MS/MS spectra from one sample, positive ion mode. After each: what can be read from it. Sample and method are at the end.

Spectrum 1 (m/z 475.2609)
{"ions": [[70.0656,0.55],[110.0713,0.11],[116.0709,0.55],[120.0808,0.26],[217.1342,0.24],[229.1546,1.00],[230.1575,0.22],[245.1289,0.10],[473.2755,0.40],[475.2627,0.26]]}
Low-mass fragments fit 120.0808 C8H10N+, 116.0709 C5H10NO2+, 70.0656 C4H8N+. Commonly read as 120.0808 (phenylalanine immonium), 70.0656 (proline immonium), though other structures fit. RT 5.8 min.

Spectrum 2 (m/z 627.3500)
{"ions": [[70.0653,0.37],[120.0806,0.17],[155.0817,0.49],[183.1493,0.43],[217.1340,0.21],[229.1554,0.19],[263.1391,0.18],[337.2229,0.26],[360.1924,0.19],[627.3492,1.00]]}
Tentatively Isoleucine, L-prolyl-phenylalanyl-prolylglycyl-prolyl-, CCC(C)C(NC(=O)C1CCCN1C(=O)CNC(=O)C1CCCN1C(=O)C(Cc1ccccc1)NC(=O)C1CCCN1)C(=O)O or a related isomer (C32H46N6O7, [M+H]+). Class: Polypeptides. (p = 0.52). RT 5.8 min.
Candidates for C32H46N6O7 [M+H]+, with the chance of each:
  38% Isoleucine, L-prolyl-phenylalanyl-prolylglycyl-prolyl-, CCC(C)C(NC(=O)C1CCCN1C(=O)CNC(=O)C1CCCN1C(=O)C(Cc1ccccc1)NC(=O)C1CCCN1)C(=O)O
  3% CCC(C)C(NC(=O)C1CCCN1C(=O)CNC(=O)C1CCCN1C(=O)C1CCCN1C(=O)C(N)Cc1ccccc1)C(=O)O (in silico)
  59% something else

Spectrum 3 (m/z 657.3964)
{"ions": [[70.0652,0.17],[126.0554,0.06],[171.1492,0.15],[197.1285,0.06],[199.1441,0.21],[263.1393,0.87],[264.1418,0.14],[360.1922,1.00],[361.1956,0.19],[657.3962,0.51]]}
Likely CC(C)C(N)C(=O)NC(C(=O)NC(C(=O)N1CCCC1C(=O)N1CCCC1C(=O)NC(Cc1ccccc1)C(=O)O)C(C)C)C(C)C or a close isomer (C34H52N6O7, [M+H]+). Class: Polypeptides. (p = 0.71). RT 5.8 min.
Candidates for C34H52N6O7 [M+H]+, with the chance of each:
  71% CC(C)C(N)C(=O)NC(C(=O)NC(C(=O)N1CCCC1C(=O)N1CCCC1C(=O)NC(Cc1ccccc1)C(=O)O)C(C)C)C(C)C
  29% something else

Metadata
Sample origin: Burkholderia
MS platform: impact
Preparation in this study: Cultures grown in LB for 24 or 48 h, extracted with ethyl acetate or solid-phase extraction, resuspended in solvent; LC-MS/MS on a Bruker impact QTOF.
Run details: extract: solid-phase extraction; strain: Burkholderia multivorans CF-1; medium: LB; time: 24 h
Data set: Burkholderia trimethoprim LB
Tags: Burkholderia, Trimethoprim
